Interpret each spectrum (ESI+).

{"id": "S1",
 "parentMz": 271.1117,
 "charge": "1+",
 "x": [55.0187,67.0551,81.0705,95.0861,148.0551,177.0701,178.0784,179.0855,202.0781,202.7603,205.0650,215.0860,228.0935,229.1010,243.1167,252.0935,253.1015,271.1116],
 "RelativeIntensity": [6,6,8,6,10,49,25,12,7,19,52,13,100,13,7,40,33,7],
 "assignment": ["C3H3O+","C5H7+","","","","C14H9+","C14H10+•","C14H11+","","","C15H9O+","C17H11+","C18H12+•","","","","C20H13+","precursor"]}
ID: Ion formula probably C20H15O+. (p = 0.63). Retention 8.9 min. Collision energy 55.

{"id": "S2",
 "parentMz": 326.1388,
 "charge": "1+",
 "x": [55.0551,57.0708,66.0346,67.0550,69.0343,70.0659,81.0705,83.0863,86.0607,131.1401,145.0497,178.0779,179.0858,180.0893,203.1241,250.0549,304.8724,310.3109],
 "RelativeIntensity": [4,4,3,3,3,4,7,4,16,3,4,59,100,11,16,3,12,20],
 "assignment": ["C4H7+","C4H9+","","","","","C6H9+","","C4H8NO+","","C6H9O4+","C14H10+•","C14H11+","","","","",""]}
ID: Likely formula C19H19NO4 ([M+H]+, ion C19H20NO4+). (p = 0.79). Retention 8.7 min. Collision energy 55.
Candidates for C19H19NO4 [M+H]+, with the chance of each: 0.09 Fmoc-GABA-OH, O=C(O)CCCNC(=O)OCC1c2ccccc2-c2ccccc21; 0.06 CC(CNC(=O)OCC1c2ccccc2-c2ccccc21)C(=O)O; 0.85 something else

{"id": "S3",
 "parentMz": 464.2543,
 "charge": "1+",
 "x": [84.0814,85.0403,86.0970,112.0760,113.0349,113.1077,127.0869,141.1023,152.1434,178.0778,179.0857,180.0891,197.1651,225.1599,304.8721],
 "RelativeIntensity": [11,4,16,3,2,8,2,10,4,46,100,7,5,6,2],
 "assignment": ["C5H10N+","C3H5N2O+","C5H12N+","","","C6H13N2+","","C7H13N2O+","","C14H10+•","C14H11+","","C11H21N2O+","C12H21N2O2+",""]}
ID: Ion formula probably C27H34N3O4+. (p = 0.51). Retention 8.7 min. Collision energy 55.

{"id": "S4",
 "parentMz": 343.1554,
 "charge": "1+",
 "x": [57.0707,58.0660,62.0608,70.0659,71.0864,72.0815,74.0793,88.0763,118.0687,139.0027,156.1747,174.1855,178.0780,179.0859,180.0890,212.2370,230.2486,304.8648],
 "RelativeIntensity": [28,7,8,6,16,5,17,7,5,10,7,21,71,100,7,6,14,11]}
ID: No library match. Candidate ion formulas, none certain: C21H19N4O+, score 0.36. Fragments with one fitting formula: 88.0763 C4H10NO+, 72.0815 C4H10N+, 71.0864 C5H11+, 70.0659 C4H8N+, 62.0608 C2H8NO+. Retention 8.9 min. Collision energy 55.

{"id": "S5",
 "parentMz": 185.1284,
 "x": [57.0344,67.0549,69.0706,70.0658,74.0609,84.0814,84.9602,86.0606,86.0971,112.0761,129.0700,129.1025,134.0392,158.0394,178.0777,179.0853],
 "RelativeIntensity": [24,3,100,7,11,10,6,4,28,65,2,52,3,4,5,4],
 "assignment": ["C3H5O+","","C5H9+","C4H8N+","C3H8NO+","C5H10N+","","C4H8NO+","C5H12N+","C6H10NO+","","C6H13N2O+","","","",""]}
ID: Likely formula C9H16N2O2 ([M+H]+, ion C9H17N2O2+). (p = 0.76). Retention 8.7 min. Collision energy 55.

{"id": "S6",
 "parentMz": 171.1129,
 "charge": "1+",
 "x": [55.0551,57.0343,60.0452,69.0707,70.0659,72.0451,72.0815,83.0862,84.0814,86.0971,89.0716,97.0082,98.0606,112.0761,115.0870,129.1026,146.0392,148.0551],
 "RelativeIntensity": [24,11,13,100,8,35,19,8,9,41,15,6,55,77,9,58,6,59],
 "assignment": ["C4H7+","C3H5O+","C2H6NO+","C5H9+","C4H8N+","C3H6NO+","C4H10N+","C6H11+","C5H10N+","C5H12N+","C3H9N2O+","","C5H8NO+","C6H10NO+","C5H11N2O+","C6H13N2O+","",""]}
ID: Likely formula C8H14N2O2 ([M+H]+, ion C8H15N2O2+). (p = 0.85). Retention 8.7 min. Collision energy 55.

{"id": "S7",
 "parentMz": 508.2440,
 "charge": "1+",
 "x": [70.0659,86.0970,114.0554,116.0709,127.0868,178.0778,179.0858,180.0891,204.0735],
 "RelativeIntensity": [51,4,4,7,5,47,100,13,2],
 "assignment": ["C4H8N+","C5H12N+","C5H8NO2+","C5H10NO2+","C6H11N2O+","C14H10+•","C14H11+","",""]}
ID: [M+H]+ of C28H33N3O6; a weak lead is CC(C)CC(NC(=O)C1CCCN1C(=O)CNC(=O)OCC1c2ccccc2-c2ccccc21)C(=O)O or something close to it. (p = 0.52). Retention 8.7 min. Collision energy 55.
Candidates for C28H33N3O6 [M+H]+, with the chance of each: 0.18 CC(C)CC(NC(=O)C1CCCN1C(=O)CNC(=O)OCC1c2ccccc2-c2ccccc21)C(=O)O; 0.05 CC(C)CC(NC(=O)CNC(=O)OCC1c2ccccc2-c2ccccc21)C(=O)N1CCCC1C(=O)O (in silico); 0.77 something else

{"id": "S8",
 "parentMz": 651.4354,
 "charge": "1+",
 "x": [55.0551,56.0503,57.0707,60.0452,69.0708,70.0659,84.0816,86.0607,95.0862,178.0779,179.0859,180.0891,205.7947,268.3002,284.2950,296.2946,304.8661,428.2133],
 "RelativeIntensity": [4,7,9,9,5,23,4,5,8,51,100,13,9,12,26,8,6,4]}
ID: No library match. No formula scored well. Fragments with one fitting formula: 95.0862 C7H11+, 86.0607 C4H8NO+, 70.0659 C4H8N+, 56.0503 C3H6N+. Possible markers: 70.0659 (proline immonium). Retention 8.9 min. Collision energy 55.

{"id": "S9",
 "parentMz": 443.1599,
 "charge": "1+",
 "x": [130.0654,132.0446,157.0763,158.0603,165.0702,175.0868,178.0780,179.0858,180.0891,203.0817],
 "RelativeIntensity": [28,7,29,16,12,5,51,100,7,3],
 "assignment": ["C9H8N+","C8H6NO+","C10H9N2+","C10H8NO+","C13H9+","C10H11N2O+","C14H10+•","C14H11+","",""]}
ID: Likely formula C26H22N2O5 ([M+H]+, ion C26H23N2O5+). (p = 0.85). Retention 8.7 min. Collision energy 55.
Candidates for C26H22N2O5 [M+H]+, with the chance of each: 0.46 O=C(NC(CC1C(=O)Nc2ccccc21)C(=O)O)OCC1c2ccccc2-c2ccccc21; 0.06 O=C(O)C1CC2(O)c3ccccc3NC2N1C(=O)OCC1c2ccccc2-c2ccccc21 (in silico); 0.48 something else

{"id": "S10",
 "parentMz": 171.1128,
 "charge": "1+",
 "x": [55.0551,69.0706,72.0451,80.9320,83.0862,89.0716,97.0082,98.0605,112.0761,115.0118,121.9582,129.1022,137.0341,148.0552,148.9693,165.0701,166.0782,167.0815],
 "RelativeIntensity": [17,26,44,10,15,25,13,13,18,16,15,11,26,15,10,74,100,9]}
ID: Ion formula probably C8H15N2O2+. The call may need more than this one scan. Much of the strong signal is not assigned to this ion. The spectrum may be mixed. Retention 8.9 min. Collision energy 55.

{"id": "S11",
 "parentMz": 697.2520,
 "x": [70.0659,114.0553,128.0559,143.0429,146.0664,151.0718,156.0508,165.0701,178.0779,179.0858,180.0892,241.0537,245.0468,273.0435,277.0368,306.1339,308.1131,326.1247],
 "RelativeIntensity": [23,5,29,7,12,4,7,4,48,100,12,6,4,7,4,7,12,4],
 "assignment": ["C4H8N+","C5H8NO2+","","C3H8N2NaO3+","","C4H11N2O4+","C3H10NO6+","C13H9+","C14H10+•","C14H11+","","","","","","","","C15H20NO7+"]}
ID: Ion formula probably C40H38N2NaO8+. (p = 0.78). Retention 8.8 min. Collision energy 55.
Candidates for C20H19NO4 [2M+Na]+, with the chance of each: 0.30 Fmoc-Pro-OH, O=C(O)C1CCCN1C(=O)OCC1c2ccccc2-c2ccccc21; 0.06 2-(9H-fluoren-9-ylmethoxycarbonylamino)pent-4-enoic acid, C=CCC(NC(=O)OCC1c2ccccc2-c2ccccc21)C(=O)O; 0.04 C=CCN(CC(=O)O)C(=O)OCC1c2ccccc2-c2ccccc21; 0.60 something else

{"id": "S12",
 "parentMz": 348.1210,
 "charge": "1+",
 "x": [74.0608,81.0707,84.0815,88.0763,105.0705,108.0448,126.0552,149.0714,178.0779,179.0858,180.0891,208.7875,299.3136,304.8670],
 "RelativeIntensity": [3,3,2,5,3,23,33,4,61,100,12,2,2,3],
 "assignment": ["","","","C4H10NO+","","C6H6NO+","C6H8NO2+","","C14H10+•","C14H11+","","","",""]}
ID: Likely formula C19H19NO4 ([M+Na]+, ion C19H19NNaO4+). Likely class: Fluorenes. (p = 0.81). Retention 8.8 min. Collision energy 55.
Candidates for C19H19NO4 [M+Na]+, with the chance of each: 0.19 Fmoc-N-Me-Ala-OH, CC(C(=O)O)N(C)C(=O)OCC1c2ccccc2-c2ccccc21; 0.10 Fmoc-Abu-OH, CCC(NC(=O)OCC1c2ccccc2-c2ccccc21)C(=O)O; 0.08 3-(9H-fluoren-9-ylmethoxycarbonylamino)butanoic acid, CC(CC(=O)O)NC(=O)OCC1c2ccccc2-c2ccccc21; 0.08 Fmoc-GABA-OH, O=C(O)CCCNC(=O)OCC1c2ccccc2-c2ccccc21; 0.06 COC(=O)C(C)NC(=O)OCC1c2ccccc2-c2ccccc21; 0.49 something else

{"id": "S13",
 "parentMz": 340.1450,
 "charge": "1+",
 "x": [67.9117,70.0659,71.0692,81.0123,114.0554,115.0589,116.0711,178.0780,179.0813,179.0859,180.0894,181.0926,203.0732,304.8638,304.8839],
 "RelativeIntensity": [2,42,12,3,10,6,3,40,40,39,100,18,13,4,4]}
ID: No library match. No formula scored well. Fragments with one fitting formula: 114.0554 C5H8NO2+, 70.0659 C4H8N+. Possible markers: 70.0659 (proline immonium). Retention 8.9 min. Collision energy 55.

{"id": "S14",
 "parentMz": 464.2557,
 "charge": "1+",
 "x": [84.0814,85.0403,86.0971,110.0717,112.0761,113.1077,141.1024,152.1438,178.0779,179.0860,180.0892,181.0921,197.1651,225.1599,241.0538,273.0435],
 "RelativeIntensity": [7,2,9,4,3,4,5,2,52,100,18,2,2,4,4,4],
 "assignment": ["C5H10N+","","C5H12N+","C5H8N3+","","C6H13N2+","C7H13N2O+","","C14H10+•","C14H11+","","","","C12H21N2O2+","",""]}
ID: Ion formula probably C27H34N3O4+. (p = 0.51). Retention 8.9 min. Collision energy 55.

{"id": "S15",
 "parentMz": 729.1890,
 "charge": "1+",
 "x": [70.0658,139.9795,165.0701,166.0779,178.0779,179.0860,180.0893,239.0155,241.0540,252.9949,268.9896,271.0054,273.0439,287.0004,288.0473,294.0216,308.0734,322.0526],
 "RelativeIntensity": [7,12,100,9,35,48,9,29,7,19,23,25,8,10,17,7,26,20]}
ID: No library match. No formula scored well. Fragments with one fitting formula: 70.0658 C4H8N+. Retention 9.0 min. Collision energy 55.

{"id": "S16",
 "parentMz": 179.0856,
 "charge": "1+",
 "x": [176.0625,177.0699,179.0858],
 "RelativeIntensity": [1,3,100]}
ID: Ion formula C14H11+; adduct and structure open. Possibly formed in the source. Retention 8.8 min. Collision energy 55.

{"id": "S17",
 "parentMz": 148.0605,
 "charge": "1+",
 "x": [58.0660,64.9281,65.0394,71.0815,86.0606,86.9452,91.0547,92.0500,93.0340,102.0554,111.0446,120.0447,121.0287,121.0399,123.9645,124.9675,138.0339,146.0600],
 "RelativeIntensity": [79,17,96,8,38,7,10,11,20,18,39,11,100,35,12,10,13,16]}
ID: Likely formula C5H9NO4 ([M+H]+, ion C5H10NO4+). Much of the strong signal is not assigned to this ion. Retention 8.8 min. Collision energy 55.

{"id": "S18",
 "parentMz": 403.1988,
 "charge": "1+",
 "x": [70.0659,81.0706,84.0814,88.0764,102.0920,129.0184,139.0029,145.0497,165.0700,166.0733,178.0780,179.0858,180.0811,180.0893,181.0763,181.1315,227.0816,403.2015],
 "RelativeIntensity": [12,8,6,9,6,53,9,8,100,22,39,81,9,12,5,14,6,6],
 "assignment": ["C4H8N+","C6H9+","C5H10N+","C4H10NO+","C5H12NO+","C6H4NNaO+•","","","C13H9+","","C14H10+•","C14H11+","","","C12H9N2+","C8H18N2NaO+","","precursor"]}
ID: Likely formula C23H28N2O3 ([M+Na]+, ion C23H28N2NaO3+). Likely class: Fluorenes. This ion alone may not settle the call. (p = 0.87). Retention 8.7 min. Collision energy 55.

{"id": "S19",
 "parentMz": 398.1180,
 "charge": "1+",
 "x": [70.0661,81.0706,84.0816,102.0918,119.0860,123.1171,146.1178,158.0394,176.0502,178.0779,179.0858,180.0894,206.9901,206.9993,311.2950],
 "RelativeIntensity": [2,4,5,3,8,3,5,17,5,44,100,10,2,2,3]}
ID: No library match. No formula scored well. Fragments with one fitting formula: 146.1178 C7H16NO2+, 119.0860 C9H11+. Retention 8.8 min. Collision energy 55.

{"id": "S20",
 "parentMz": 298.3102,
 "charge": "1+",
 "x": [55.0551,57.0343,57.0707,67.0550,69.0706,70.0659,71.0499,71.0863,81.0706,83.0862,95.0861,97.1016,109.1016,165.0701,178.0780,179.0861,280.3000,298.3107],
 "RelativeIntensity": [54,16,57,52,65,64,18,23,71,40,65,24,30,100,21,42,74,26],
 "assignment": ["C4H7+","C3H5O+","C4H9+","C5H7+","C5H9+","C4H8N+","C4H7O+","C5H11+","C6H9+","C6H11+","C7H11+","C7H13+","C8H13+","","","","","precursor"]}
ID: Likely formula C19H39NO ([M+H]+, ion C19H40NO+). (p = 0.87). Retention 8.7 min. Collision energy 55.

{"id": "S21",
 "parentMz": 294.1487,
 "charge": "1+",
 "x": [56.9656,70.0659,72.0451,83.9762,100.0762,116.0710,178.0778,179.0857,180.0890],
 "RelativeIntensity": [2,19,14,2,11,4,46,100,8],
 "assignment": ["","C4H8N+","C3H6NO+","","C5H10NO+","","C14H10+•","C14H11+",""]}
ID: [M+H]+ of C19H19NO2; best candidate, uncertain: 9H-fluoren-9-ylmethyl pyrrolidine-2-carboxylate, O=C(OCC1c2ccccc2-c2ccccc21)C1CCCN1. (p = 0.51). Retention 9.0 min. Collision energy 55.
Candidates for C19H19NO2 [M+H]+, with the chance of each: 0.51 9H-fluoren-9-ylmethyl pyrrolidine-2-carboxylate, O=C(OCC1c2ccccc2-c2ccccc21)C1CCCN1; 0.49 something else

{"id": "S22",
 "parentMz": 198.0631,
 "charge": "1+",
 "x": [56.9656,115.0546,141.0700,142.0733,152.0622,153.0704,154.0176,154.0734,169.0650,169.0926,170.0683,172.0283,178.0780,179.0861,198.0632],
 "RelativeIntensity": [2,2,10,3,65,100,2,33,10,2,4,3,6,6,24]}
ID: [M+H]+ of C13H8O2; best candidate, uncertain: 6H-benzo[c]chromen-6-one, O=c1oc2ccccc2c2ccccc12. What was isolated is the M+1 isotope of that ion. (p = 0.53). Retention 9.0 min. Collision energy 55.

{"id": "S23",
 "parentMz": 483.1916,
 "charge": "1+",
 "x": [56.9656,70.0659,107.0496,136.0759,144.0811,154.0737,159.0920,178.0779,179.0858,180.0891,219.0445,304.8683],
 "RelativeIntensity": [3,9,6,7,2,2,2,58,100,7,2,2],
 "assignment": ["","C4H8N+","C7H7O+","C8H10NO+","","","","C14H10+•","C14H11+","","",""]}
ID: Ion formula probably C29H27N2O5+. (p = 0.85). Retention 8.9 min. Collision energy 55.

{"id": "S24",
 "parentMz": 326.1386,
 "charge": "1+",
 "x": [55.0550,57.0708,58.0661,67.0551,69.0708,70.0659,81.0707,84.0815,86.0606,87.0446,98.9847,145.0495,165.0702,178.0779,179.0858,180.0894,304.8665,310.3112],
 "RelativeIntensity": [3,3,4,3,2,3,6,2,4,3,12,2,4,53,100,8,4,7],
 "assignment": ["","","C3H8N+","","","","C6H9+","","C4H8NO+","","","","C13H9+","C14H10+•","C14H11+","","",""]}
ID: Ion formula probably C19H20NO4+. Likely class: Fluorenes. (p = 0.82). Retention 9.0 min. Collision energy 55.

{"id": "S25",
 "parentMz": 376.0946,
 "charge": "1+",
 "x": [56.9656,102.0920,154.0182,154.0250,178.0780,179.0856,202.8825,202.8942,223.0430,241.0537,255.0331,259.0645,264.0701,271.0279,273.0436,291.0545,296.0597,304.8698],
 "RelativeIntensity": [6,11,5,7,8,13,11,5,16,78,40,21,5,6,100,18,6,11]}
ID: Ion formula C20H19KNO4+; adduct and structure open. This ion alone may not settle the call. Much of the strong signal is not assigned to this ion. Retention 8.8 min. Collision energy 55.

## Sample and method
Sample origin: Bacteroides fragilis
Acquired on: Thermo Q-Exactive HF
Treatment: 13C-labelled inulin tracer
Strain: ATCC 25285
Method: Fmoc-derivatization-LC-HRMS
Material: microbial cells
Time: 24 h
Run details: sample source: Bacteroides fragilis cells
Project: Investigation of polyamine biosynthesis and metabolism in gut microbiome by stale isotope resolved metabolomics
